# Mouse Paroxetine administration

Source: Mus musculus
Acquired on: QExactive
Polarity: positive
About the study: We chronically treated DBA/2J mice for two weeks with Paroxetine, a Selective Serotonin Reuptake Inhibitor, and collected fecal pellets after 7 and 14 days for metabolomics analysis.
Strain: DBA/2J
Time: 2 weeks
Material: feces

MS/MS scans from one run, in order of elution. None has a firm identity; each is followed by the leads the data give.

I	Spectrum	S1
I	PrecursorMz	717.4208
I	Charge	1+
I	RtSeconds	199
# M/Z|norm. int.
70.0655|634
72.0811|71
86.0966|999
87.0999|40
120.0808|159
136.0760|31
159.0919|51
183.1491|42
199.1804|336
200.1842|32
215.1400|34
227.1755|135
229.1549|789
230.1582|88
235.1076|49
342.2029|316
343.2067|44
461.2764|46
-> Likely formula C36H56N6O9 ([M+H]+, ion C36H57N6O9+).
Annotated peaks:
  m/z 342.2029 C16H28N3O5+
  m/z 235.1076 C12H15N2O3+
  m/z 229.1549 C11H21N2O3+
  m/z 227.1755 C12H23N2O2+
  m/z 199.1804 C11H23N2O+
  m/z 183.1491 C10H19N2O+
  m/z 159.0919 C10H11N2+
  m/z 86.0966 C5H12N+
  m/z 72.0811 C4H10N+
  m/z 70.0655 C4H8N+

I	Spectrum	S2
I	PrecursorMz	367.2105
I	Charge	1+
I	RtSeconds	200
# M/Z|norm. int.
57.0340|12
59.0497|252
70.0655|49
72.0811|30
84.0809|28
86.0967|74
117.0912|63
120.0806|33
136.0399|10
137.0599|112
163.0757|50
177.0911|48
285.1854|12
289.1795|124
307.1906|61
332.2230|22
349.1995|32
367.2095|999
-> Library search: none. No confident formula. Neutral losses: H2O to 349.1995, C2H4O2 to 307.1906. Low-mass fragments fit 86.0967 C5H12N+, 84.0809 C5H10N+, 72.0811 C4H10N+, 70.0655 C4H8N+, 59.0497 C3H7O+. Commonly read as 86.0967 (leucine or isoleucine immonium), 70.0655 (proline immonium), though other structures fit.

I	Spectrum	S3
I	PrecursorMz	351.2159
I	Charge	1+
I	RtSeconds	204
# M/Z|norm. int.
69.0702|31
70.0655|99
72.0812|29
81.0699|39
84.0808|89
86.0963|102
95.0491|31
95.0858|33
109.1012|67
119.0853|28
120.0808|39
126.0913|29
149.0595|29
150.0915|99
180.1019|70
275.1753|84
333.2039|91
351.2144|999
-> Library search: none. No confident formula. Low-mass fragments fit 119.0853 C9H11+, 109.1012 C8H13+, 95.0858 C7H11+, 86.0963 C5H12N+, 84.0808 C5H10N+, 81.0699 C6H9+, 72.0812 C4H10N+, 70.0655 C4H8N+, 69.0702 C5H9+. Commonly read as 86.0963 (leucine or isoleucine immonium), 84.0808 (lysine or pipecolate immonium), 70.0655 (proline immonium), though other structures fit.

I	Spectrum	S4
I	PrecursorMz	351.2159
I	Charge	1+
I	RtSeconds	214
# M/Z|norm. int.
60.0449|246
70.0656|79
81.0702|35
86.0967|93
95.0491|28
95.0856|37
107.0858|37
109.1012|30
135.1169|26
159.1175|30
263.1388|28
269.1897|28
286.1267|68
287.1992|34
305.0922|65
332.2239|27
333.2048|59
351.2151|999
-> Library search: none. No confident formula. Neutral losses: H2O to 333.2048, CH2O2 + H2O to 287.1992. Low-mass fragments fit 159.1175 C12H15+, 135.1169 C10H15+, 109.1012 C8H13+, 107.0858 C8H11+, 95.0856 C7H11+, 86.0967 C5H12N+, 81.0702 C6H9+, 70.0656 C4H8N+, 60.0449 C2H6NO+. Commonly read as 86.0967 (leucine or isoleucine immonium), 70.0656 (proline immonium), though other structures fit.

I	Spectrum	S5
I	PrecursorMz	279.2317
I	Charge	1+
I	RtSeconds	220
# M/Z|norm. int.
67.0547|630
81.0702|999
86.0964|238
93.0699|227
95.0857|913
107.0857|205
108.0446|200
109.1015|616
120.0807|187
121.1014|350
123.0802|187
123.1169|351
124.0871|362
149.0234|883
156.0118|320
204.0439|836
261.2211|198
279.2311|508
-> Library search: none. No confident formula. Neutral losses: H2O to 261.2211. Low-mass fragments fit 123.1169 C9H15+, 121.1014 C9H13+, 109.1015 C8H13+, 107.0857 C8H11+, 95.0857 C7H11+, 93.0699 C7H9+, 86.0964 C5H12N+, 81.0702 C6H9+, 67.0547 C5H7+.

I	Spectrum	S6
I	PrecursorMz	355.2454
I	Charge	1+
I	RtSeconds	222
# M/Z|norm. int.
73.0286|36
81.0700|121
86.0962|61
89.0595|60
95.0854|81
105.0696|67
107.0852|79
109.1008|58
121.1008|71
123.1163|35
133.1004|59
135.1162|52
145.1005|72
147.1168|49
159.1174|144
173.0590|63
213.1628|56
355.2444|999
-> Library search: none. No confident formula. Low-mass fragments fit 159.1174 C12H15+, 147.1168 C11H15+, 123.1163 C9H15+, 121.1008 C9H13+, 109.1008 C8H13+, 107.0852 C8H11+, 105.0696 C8H9+, 95.0854 C7H11+, 89.0595 C4H9O2+, 86.0962 C5H12N+, 81.0700 C6H9+, 73.0286 C3H5O2+. Commonly read as 89.0595 (polyethylene glycol unit), 86.0962 (leucine or isoleucine immonium), though other structures fit.

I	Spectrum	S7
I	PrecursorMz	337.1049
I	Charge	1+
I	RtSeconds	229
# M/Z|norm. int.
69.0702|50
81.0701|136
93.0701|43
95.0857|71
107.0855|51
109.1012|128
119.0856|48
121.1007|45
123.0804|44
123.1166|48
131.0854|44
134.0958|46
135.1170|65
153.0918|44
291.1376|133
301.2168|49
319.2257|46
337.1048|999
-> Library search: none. No confident formula. Low-mass fragments fit 135.1170 C10H15+, 134.0958 C9H12N+, 131.0854 C10H11+, 123.1166 C9H15+, 121.1007 C9H13+, 119.0856 C9H11+, 109.1012 C8H13+, 107.0855 C8H11+, 95.0857 C7H11+, 93.0701 C7H9+, 81.0701 C6H9+, 69.0702 C5H9+.

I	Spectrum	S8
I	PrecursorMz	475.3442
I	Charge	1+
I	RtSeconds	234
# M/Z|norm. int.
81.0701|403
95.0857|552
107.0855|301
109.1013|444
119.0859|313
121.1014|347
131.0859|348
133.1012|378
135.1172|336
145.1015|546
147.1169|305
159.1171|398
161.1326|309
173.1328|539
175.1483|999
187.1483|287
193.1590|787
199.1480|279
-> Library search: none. No confident formula. Low-mass fragments fit 173.1328 C13H17+, 161.1326 C12H17+, 159.1171 C12H15+, 147.1169 C11H15+, 145.1015 C11H13+, 135.1172 C10H15+, 133.1012 C10H13+, 131.0859 C10H11+, 121.1014 C9H13+, 119.0859 C9H11+, 109.1013 C8H13+, 107.0855 C8H11+, 95.0857 C7H11+, 81.0701 C6H9+.

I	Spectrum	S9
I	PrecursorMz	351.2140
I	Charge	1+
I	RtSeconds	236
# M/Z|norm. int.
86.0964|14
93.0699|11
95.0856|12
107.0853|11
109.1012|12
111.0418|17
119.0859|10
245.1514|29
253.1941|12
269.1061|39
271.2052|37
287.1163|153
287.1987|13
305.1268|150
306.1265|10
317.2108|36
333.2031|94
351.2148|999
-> Likely formula C18H32O5 ([M+Na]+, ion C18H32NaO5+).

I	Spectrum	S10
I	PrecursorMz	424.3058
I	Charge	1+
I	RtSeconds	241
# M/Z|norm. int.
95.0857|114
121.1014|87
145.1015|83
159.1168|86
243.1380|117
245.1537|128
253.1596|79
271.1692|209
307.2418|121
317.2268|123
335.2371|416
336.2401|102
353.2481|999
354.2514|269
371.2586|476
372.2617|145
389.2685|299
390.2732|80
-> [M+NH4]+ of C24H38O5; best candidate, uncertain: 7-Ketodeoxycholic acid, CC(CCC(=O)O)C1CCC2C3C(=O)CC4CC(O)CCC4(C)C3CC(O)C12C.
Ranked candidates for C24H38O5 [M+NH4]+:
  0.65 7-Ketodeoxycholic acid, CC(CCC(=O)O)C1CCC2C3C(=O)CC4CC(O)CCC4(C)C3CC(O)C12C
  0.35 other
Annotated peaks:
  m/z 389.2685 C24H37O4+ (loss of H2O + NH3)
  m/z 371.2586 C24H35O3+ (loss of 2 H2O + NH3)
  m/z 353.2481 C24H33O2+ (loss of H9NO3)
  m/z 335.2371 C24H31O+ (loss of H11NO4)
  m/z 307.2418 C23H31+
  m/z 159.1168 C12H15+
  m/z 145.1015 C11H13+
  m/z 121.1014 C9H13+
  m/z 95.0857 C7H11+

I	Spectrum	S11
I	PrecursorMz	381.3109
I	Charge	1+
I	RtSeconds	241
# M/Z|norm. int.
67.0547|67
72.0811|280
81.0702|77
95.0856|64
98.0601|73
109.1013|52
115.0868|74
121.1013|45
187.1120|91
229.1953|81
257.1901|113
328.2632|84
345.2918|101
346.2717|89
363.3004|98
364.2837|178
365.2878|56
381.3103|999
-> Likely formula C22H40N2O3 ([M+H]+, ion C22H41N2O3+). A better scan would help confirm this.
Annotated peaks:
  m/z 381.3103 C22H41N2O3+ precursor
  m/z 364.2837 C22H38NO3+ (loss of NH3)
  m/z 363.3004 C22H39N2O2+ (loss of H2O)
  m/z 345.2918 C22H37N2O+ (loss of 2 H2O)
  m/z 328.2632 C22H34NO+ (loss of 2 H2O + NH3)
  m/z 187.1120 C13H15O+
  m/z 121.1013 C9H13+
  m/z 115.0868 C5H11N2O+
  m/z 109.1013 C8H13+
  m/z 98.0601 C5H8NO+
  m/z 95.0856 C7H11+
  m/z 81.0702 C6H9+
  m/z 72.0811 C4H10N+
  m/z 67.0547 C5H7+

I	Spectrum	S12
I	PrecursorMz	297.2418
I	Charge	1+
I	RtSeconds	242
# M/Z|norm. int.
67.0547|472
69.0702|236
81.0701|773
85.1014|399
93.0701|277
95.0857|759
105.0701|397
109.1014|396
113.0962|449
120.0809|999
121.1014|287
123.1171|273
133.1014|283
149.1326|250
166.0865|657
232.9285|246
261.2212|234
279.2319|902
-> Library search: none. No confident formula. Neutral losses: H2O to 279.2319, 2 H2O to 261.2212. Low-mass fragments fit 149.1326 C11H17+, 123.1171 C9H15+, 121.1014 C9H13+, 109.1014 C8H13+, 95.0857 C7H11+, 93.0701 C7H9+, 85.1014 C6H13+, 81.0701 C6H9+, 69.0702 C5H9+, 67.0547 C5H7+.

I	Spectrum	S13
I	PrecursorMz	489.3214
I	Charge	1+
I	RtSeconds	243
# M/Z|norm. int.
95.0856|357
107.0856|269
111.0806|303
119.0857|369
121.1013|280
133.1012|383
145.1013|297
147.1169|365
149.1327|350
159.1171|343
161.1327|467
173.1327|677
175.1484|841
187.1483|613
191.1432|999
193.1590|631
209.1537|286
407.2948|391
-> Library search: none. No confident formula. Low-mass fragments fit 173.1327 C13H17+, 161.1327 C12H17+, 159.1171 C12H15+, 149.1327 C11H17+, 147.1169 C11H15+, 145.1013 C11H13+, 133.1012 C10H13+, 121.1013 C9H13+, 119.0857 C9H11+, 107.0856 C8H11+, 95.0856 C7H11+.

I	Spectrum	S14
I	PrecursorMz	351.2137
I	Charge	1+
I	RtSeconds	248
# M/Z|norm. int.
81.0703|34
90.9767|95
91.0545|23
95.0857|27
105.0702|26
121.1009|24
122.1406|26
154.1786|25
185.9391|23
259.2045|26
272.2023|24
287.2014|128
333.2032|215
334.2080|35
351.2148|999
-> Tentative composition C18H32NaO5+. The call may need more than this one scan.
Annotated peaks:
  m/z 351.2148 C18H32NaO5+ precursor
  m/z 333.2032 C18H30NaO4+ (loss of H2O)
  m/z 121.1009 C9H13+
  m/z 105.0702 C8H9+
  m/z 95.0857 C7H11+
  m/z 91.0545 C7H7+
  m/z 81.0703 C6H9+

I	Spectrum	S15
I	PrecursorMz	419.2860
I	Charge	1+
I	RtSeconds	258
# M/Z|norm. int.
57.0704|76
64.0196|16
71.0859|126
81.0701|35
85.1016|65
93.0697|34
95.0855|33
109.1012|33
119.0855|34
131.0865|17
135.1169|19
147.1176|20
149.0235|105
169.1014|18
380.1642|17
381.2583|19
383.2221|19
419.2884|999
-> Tentative composition C22H40N2NaO4+. This ion alone may not settle the call.
Annotated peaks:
  m/z 419.2884 C22H40N2NaO4+ precursor
  m/z 169.1014 C13H13+
  m/z 149.0235 C8H5O3+
  m/z 147.1176 C11H15+
  m/z 135.1169 C10H15+
  m/z 131.0865 C10H11+
  m/z 119.0855 C9H11+
  m/z 109.1012 C8H13+
  m/z 95.0855 C7H11+
  m/z 93.0697 C7H9+
  m/z 85.1016 C6H13+
  m/z 81.0701 C6H9+
  m/z 71.0859 C5H11+
  m/z 57.0704 C4H9+

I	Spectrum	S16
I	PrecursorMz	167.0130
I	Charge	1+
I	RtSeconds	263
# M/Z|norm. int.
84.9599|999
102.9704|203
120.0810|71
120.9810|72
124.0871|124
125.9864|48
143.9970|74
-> Likely calcium adduct ion: CaC5H7N2O2+.

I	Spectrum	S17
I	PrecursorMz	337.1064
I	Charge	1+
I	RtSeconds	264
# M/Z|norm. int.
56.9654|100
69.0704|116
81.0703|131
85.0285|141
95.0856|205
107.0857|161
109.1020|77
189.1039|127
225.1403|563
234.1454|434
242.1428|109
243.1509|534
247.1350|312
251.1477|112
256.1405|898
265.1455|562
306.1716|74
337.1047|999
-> Tentative composition C18H18NaO5+. A better scan would help confirm this. Some main peaks are unassigned, so the spectrum may be mixed.

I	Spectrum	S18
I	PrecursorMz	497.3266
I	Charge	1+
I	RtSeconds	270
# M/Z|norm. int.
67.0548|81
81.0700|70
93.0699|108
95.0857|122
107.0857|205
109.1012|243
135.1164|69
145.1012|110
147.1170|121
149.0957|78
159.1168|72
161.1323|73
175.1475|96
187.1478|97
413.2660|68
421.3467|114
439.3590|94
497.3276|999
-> Tentative composition C31H45O5+.
Annotated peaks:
  m/z 497.3276 C31H45O5+ precursor
  m/z 187.1478 C14H19+
  m/z 175.1475 C13H19+
  m/z 161.1323 C12H17+
  m/z 159.1168 C12H15+
  m/z 149.0957 C10H13O+
  m/z 147.1170 C11H15+
  m/z 145.1012 C11H13+
  m/z 135.1164 C10H15+
  m/z 109.1012 C8H13+
  m/z 107.0857 C8H11+
  m/z 95.0857 C7H11+
  m/z 93.0699 C7H9+
  m/z 81.0700 C6H9+
  m/z 67.0548 C5H7+

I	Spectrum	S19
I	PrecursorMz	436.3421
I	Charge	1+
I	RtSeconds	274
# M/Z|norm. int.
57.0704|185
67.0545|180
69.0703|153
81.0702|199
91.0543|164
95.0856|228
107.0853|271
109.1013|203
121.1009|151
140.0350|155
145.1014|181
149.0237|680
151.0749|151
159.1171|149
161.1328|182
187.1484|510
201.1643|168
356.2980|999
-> Likely formula C26H45NO4 ([M+H]+, ion C26H46NO4+).
Annotated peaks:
  m/z 201.1643 C15H21+
  m/z 187.1484 C14H19+
  m/z 161.1328 C12H17+
  m/z 159.1171 C12H15+
  m/z 151.0749 C9H11O2+
  m/z 149.0237 C8H5O3+
  m/z 145.1014 C11H13+
  m/z 140.0350 C6H6NO3+
  m/z 121.1009 C9H13+
  m/z 109.1013 C8H13+
  m/z 107.0853 C8H11+
  m/z 95.0856 C7H11+
  m/z 91.0543 C7H7+
  m/z 81.0702 C6H9+
  m/z 69.0703 C5H9+
  m/z 67.0545 C5H7+
  m/z 57.0704 C4H9+

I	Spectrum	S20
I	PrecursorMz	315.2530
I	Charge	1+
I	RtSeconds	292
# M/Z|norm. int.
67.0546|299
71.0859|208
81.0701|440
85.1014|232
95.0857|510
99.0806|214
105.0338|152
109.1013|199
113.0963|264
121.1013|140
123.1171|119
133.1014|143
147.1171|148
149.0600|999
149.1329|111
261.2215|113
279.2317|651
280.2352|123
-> Likely formula C18H34O4 ([M+H]+, ion C18H35O4+).
Annotated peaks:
  m/z 279.2317 C18H31O2+ (loss of 2 H2O)
  m/z 261.2215 C18H29O+ (loss of 3 H2O)
  m/z 149.1329 C11H17+
  m/z 147.1171 C11H15+
  m/z 133.1014 C10H13+
  m/z 123.1171 C9H15+
  m/z 121.1013 C9H13+
  m/z 113.0963 C7H13O+
  m/z 109.1013 C8H13+
  m/z 105.0338 C7H5O+
  m/z 99.0806 C6H11O+
  m/z 95.0857 C7H11+
  m/z 85.1014 C6H13+
  m/z 81.0701 C6H9+
  m/z 71.0859 C5H11+
  m/z 67.0546 C5H7+

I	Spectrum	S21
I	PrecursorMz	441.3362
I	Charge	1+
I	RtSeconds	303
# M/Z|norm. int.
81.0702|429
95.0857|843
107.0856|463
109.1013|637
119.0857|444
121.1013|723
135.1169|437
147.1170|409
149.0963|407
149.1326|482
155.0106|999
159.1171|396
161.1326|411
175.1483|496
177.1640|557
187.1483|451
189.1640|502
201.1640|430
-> Ion formula C29H45O3+; adduct and structure open. A better scan would help confirm this.
Ranked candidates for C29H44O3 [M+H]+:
  0.05 CC1C(=O)CCC2(C)C1CCC1(C)C2CCC2C3=CC(C)(C)CCC3(C(=O)O)CCC21C
  0.04 1-Norbetulonic acid, C=C(C)C1CCC2(C(=O)O)CCC3(C)C(CCC4C5(C)CC(=O)C(C)(C)C5CCC43C)C12
  0.03 Akebonic Acid, C=C1CCC2(C(=O)O)CCC3(C)C(=CCC4C5(C)CCC(O)C(C)(C)C5CCC43C)C2C1
  0.88 other
Annotated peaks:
  m/z 201.1640 C15H21+
  m/z 189.1640 C14H21+
  m/z 187.1483 C14H19+
  m/z 177.1640 C13H21+
  m/z 175.1483 C13H19+
  m/z 161.1326 C12H17+
  m/z 159.1171 C12H15+
  m/z 149.1326 C11H17+
  m/z 149.0963 C10H13O+
  m/z 147.1170 C11H15+
  m/z 135.1169 C10H15+
  m/z 121.1013 C9H13+
  m/z 119.0857 C9H11+
  m/z 109.1013 C8H13+
  m/z 107.0856 C8H11+
  m/z 95.0857 C7H11+
  m/z 81.0702 C6H9+

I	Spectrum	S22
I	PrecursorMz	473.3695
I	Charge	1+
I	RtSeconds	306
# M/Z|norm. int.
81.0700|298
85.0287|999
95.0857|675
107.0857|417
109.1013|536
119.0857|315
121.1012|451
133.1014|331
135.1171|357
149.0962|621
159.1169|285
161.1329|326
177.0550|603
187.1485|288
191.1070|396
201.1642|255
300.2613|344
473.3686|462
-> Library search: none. Candidate ion formulas, none certain: C24H49N4O5+ (95% of fragment height). Low-mass fragments fit 161.1329 C12H17+, 159.1169 C12H15+, 135.1171 C10H15+, 133.1014 C10H13+, 121.1012 C9H13+, 119.0857 C9H11+, 109.1013 C8H13+, 107.0857 C8H11+, 95.0857 C7H11+, 85.0287 C4H5O2+, 81.0700 C6H9+.

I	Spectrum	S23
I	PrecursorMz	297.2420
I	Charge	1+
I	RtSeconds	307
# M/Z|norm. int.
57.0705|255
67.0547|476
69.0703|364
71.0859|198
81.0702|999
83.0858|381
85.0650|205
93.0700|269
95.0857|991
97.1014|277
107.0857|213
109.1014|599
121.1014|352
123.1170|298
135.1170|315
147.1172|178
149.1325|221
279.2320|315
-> Tentatively the lipid FA 18:1;O2 (C18H34O4, [M+H-H2O]+).
Annotated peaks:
  m/z 279.2320 C18H31O2+ (loss of H2O)
  m/z 149.1325 C11H17+
  m/z 147.1172 C11H15+
  m/z 135.1170 C10H15+
  m/z 123.1170 C9H15+
  m/z 121.1014 C9H13+
  m/z 109.1014 C8H13+
  m/z 107.0857 C8H11+
  m/z 97.1014 C7H13+
  m/z 95.0857 C7H11+
  m/z 93.0700 C7H9+
  m/z 85.0650 C5H9O+
  m/z 83.0858 C6H11+
  m/z 81.0702 C6H9+
  m/z 71.0859 C5H11+
  m/z 69.0703 C5H9+
  m/z 67.0547 C5H7+
  m/z 57.0705 C4H9+

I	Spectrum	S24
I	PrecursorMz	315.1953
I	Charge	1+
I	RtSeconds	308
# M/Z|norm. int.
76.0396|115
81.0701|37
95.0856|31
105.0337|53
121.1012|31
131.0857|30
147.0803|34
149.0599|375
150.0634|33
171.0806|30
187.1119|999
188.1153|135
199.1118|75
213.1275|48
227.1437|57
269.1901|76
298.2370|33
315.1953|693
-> [M+H]+ of C20H26O3; best candidate, uncertain: CC(C)c1ccc2c(c1)C(=O)CC1C(C)(C(=O)O)CCCC21C.
Ranked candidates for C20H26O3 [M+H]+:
  0.67 CC(C)c1ccc2c(c1)C(=O)CC1C(C)(C(=O)O)CCCC21C
  0.05 CC(C)c1ccc2c(c1)CC(=O)C1C(C)(C(=O)O)CCCC21C
  0.04 CC(C)c1ccc2c(c1)C(=O)CC1(C)C(C(=O)O)CCCC21C
  0.03 CC(C)c1ccc2c(c1)C(=O)CC1C(C)(OC=O)CCCC21C
  0.21 other
Annotated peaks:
  m/z 315.1953 C20H27O3+ precursor
  m/z 269.1901 C19H25O+ (loss of CH2O2)
  m/z 227.1437 C16H19O+ (loss of C4H8O2)
  m/z 213.1275 C15H17O+
  m/z 199.1118 C14H15O+
  m/z 187.1119 C13H15O+
  m/z 149.0599 C9H9O2+
  m/z 105.0337 C7H5O+
